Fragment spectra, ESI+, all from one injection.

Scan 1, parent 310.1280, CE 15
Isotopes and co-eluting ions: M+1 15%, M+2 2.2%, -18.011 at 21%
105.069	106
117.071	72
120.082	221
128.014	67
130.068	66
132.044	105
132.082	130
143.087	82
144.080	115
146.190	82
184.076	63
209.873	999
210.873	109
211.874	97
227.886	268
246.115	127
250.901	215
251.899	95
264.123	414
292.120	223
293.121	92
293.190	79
Best ion formula, uncertain: C15H20NO6+. This scan alone may not settle the call. Some main peaks are unassigned, so the spectrum may be mixed. Observed at 1.9 min.

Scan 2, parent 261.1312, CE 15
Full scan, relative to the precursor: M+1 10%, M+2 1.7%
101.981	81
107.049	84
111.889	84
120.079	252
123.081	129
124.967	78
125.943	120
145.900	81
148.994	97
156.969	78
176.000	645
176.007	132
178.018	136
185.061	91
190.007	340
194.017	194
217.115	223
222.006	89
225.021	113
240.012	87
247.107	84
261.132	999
Unknown. Observed at 2.1 min.

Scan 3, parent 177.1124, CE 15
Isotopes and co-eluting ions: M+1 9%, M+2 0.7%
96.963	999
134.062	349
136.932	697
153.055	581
Best ion formula, uncertain: C8H17O4+. This scan alone may not settle the call. Some main peaks are unassigned, so the spectrum may be mixed. Observed at 2.2 min.

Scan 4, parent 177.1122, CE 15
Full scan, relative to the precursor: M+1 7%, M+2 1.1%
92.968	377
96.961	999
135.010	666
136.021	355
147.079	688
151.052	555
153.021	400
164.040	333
Best ion formula, uncertain: C8H17O4+. Some main peaks are unassigned, so the spectrum may be mixed. Observed at 2.5 min.

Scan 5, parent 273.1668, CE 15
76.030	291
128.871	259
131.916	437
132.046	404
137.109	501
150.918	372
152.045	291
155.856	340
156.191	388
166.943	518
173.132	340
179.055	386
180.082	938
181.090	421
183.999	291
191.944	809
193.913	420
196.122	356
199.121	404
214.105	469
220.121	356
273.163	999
No confident match or formula. The spectrum may be mixed. Observed at 3.4 min.

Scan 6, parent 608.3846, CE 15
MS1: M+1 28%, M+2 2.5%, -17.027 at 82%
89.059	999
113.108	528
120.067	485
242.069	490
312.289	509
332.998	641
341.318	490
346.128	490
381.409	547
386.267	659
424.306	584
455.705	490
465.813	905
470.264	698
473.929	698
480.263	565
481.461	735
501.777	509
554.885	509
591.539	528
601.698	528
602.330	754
Best ion formula, uncertain: C26H58NO14+. This scan alone may not settle the call. Some main peaks are unassigned, so the spectrum may be mixed. Observed at 3.4 min.

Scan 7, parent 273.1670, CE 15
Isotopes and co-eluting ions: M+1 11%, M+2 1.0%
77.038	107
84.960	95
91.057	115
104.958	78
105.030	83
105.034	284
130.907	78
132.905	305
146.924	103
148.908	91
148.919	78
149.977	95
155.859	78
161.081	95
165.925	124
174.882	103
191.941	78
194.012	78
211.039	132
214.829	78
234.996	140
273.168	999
Not annotated. Observed at 3.5 min.

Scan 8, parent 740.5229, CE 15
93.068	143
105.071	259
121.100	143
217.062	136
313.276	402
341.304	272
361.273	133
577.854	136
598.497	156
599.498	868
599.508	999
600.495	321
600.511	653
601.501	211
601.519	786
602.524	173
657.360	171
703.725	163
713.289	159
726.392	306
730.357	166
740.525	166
Best ion formula, uncertain: C41H75NO8P+. The spectrum may be mixed. Observed at 5.8 min.

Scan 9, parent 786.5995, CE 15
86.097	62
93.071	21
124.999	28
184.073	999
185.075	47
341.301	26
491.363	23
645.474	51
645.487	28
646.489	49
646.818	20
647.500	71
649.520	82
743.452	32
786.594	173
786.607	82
Composition C44H85NO8P+; not identified further. Likely class: Glycerophospholipids. This scan alone may not settle the call. The spectrum may be mixed. Observed at 6.0 min.
Annotated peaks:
  86.097: C5H12N+
  647.500: C36H72O7P+ (loss of C8H13NO)
  649.520: C43H69O4+ (loss of CH16NO4P)
  786.594: C44H85NO8P+ (precursor)
  786.607: C44H85NO8P+ (precursor)

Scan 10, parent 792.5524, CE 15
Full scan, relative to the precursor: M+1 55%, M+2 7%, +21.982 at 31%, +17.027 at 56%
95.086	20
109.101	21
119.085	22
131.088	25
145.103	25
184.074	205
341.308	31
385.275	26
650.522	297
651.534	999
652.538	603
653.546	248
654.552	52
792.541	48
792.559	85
Composition C45H79NO8P+; not identified further. Observed at 6.3 min.

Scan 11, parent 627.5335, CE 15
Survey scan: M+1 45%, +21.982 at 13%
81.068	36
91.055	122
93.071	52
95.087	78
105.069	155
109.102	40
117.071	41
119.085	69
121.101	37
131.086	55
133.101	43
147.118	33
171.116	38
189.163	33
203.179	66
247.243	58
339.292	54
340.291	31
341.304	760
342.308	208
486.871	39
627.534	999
Best ion formula, uncertain: C41H71O4+. The call may need more than this one scan. Observed at 7.1 min.

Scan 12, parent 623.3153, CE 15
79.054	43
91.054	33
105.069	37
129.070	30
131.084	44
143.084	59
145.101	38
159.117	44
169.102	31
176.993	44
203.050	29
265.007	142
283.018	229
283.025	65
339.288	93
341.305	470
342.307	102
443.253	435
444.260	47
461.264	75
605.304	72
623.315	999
Probably LPI 18:0, C27H53O12P, as [M+Na]+. The spectrum may be mixed. Observed at 7.5 min.
Annotated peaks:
  79.054: C6H7+
  91.054: C7H7+
  105.069: C8H9+
  129.070: C10H9+
  145.101: C11H13+
  159.117: C12H15+
  169.102: C13H13+
  176.993: C3H7NaO5P+
  339.288: C19H40NaO3+
  341.305: C21H41O3+
  443.253: C21H41NaO6P+ (loss of C6H12O6)
  461.264: C21H43NaO7P+ (loss of C6H10O5)
  623.315: C27H53NaO12P+ (precursor)

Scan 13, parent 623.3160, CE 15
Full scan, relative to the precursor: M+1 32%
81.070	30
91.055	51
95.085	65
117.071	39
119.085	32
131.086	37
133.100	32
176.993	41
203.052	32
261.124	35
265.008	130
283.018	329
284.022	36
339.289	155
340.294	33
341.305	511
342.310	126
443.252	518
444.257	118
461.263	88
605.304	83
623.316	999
Composition C27H53NaO12P+; not identified further. Observed at 7.6 min.
Annotated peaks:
  81.070: C6H9+
  91.055: C7H7+
  95.085: C7H11+
  117.071: C9H9+
  119.085: C9H11+
  131.086: C10H11+
  176.993: C3H7NaO5P+
  261.124: C10H23NaO4P+
  265.008: C6H11NaO8P+
  283.018: C6H13NaO9P+
  339.289: C21H39O3+
  341.305: C21H41O3+
  461.263: C21H43NaO7P+ (loss of C6H10O5)
  623.316: C27H53NaO12P+ (precursor)

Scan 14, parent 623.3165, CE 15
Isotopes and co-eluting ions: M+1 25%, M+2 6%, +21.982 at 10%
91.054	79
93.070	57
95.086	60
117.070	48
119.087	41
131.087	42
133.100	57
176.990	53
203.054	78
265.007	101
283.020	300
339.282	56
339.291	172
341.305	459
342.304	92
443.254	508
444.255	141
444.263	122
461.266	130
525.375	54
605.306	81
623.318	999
Ion C27H53NaO12P+, likely [M+Na]+ of C27H53O12P; structure open. Likely class: Glycerophospholipids. Observed at 7.9 min.
Annotated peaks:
  91.054: C7H7+
  93.070: C7H9+
  95.086: C7H11+
  117.070: C9H9+
  133.100: C10H13+
  203.054: C6H12NaO6+
  283.020: C6H13NaO9P+
  339.291: C21H39O3+
  341.305: C21H41O3+
  443.254: C21H41NaO6P+ (loss of C6H12O6)
  461.266: C23H42O7P+ (loss of C4H11NaO5)
  605.306: C27H51NaO11P+ (loss of H2O)
  623.318: C27H53NaO12P+ (precursor)

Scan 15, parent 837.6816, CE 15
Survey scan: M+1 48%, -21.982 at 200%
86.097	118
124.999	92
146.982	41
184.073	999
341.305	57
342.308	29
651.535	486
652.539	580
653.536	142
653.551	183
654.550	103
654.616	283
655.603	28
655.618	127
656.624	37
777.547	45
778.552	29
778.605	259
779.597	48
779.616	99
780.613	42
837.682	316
Best ion formula, uncertain: C47H95N2NaO6P+. This scan alone may not settle the call. Observed at 9.5 min.
Annotated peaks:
  86.097: C5H12N+
  146.982: C2H5NaO4P+
  653.536: C36H75N2NaO4P+ (loss of C11H20O2)
  654.616: C42H81NNaO2+ (loss of C5H14NO4P)
  837.682: C47H95N2NaO6P+ (precursor)

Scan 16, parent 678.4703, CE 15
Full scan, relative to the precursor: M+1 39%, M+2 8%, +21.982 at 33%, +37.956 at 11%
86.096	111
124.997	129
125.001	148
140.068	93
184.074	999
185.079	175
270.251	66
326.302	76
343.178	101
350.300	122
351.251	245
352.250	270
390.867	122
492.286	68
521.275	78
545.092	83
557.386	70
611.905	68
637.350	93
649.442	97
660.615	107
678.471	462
Composition C35H69NO9P+; not identified further. This scan alone may not settle the call. Observed at 9.7 min.

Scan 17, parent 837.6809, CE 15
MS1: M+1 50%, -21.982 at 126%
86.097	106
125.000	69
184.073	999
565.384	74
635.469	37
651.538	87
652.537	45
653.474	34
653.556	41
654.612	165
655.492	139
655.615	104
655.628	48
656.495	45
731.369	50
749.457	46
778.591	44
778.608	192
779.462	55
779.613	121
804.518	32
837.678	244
Best ion formula, uncertain: C47H95N2NaO6P+. Observed at 9.8 min.
Annotated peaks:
  86.097: C5H12N+
  778.608: C44H86NNaO6P+ (loss of C3H9N)
  837.678: C47H95N2NaO6P+ (precursor)

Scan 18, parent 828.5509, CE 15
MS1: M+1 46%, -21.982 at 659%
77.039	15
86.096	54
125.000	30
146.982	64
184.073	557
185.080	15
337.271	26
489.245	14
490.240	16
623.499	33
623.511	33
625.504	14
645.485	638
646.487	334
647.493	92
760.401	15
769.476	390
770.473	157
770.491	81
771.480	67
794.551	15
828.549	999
A weak lead: PC 38:6, C46H80NO8P, [M+Na]+. Observed at 10.8 min.
Annotated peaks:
  86.096: C5H12N+
  146.982: C2H5NaO4P+
  769.476: C43H71NaO8P+ (loss of C3H9N)
  770.473: C42H70NNaO8P+ (loss of C4H10)
  771.480: C42H71NNaO8P+•
  828.549: C46H80NNaO8P+ (precursor)

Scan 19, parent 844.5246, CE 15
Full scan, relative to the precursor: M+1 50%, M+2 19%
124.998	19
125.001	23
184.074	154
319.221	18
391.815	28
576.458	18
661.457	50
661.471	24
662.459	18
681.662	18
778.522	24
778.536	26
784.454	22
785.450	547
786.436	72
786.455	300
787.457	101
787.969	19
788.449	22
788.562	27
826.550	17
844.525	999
Best ion formula, uncertain: C46H80KNO8P+. Another ion of the same compound would help confirm this. Observed at 10.8 min.

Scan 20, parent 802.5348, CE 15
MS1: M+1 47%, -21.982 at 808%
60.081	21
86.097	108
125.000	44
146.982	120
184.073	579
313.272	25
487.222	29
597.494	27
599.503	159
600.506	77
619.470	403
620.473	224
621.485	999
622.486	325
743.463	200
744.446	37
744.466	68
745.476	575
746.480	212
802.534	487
Composition C44H78NNaO8P+; not identified further. Observed at 10.9 min.
Annotated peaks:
  86.097: C5H12N+
  146.982: C2H5NaO4P+
  743.463: C41H69NaO8P+ (loss of C3H9N)
  745.476: C41H71NaO8P+ (loss of C3H7N)
  802.534: C44H78NNaO8P+ (precursor)

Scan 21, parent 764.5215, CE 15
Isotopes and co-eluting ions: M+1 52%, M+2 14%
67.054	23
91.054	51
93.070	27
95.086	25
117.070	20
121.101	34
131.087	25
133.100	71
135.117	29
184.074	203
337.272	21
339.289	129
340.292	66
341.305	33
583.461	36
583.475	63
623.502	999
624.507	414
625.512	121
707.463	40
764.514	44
Composition C43H75NO8P+; not identified further. Observed at 11.1 min.

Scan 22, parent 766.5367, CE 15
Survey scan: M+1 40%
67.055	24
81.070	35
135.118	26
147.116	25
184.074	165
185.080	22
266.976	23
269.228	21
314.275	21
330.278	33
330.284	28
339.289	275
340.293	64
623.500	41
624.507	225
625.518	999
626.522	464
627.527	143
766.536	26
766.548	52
Composition C43H77NO8P+; not identified further. Observed at 11.5 min.

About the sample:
Mass spectrometer: Waters SYNAPT G2-S
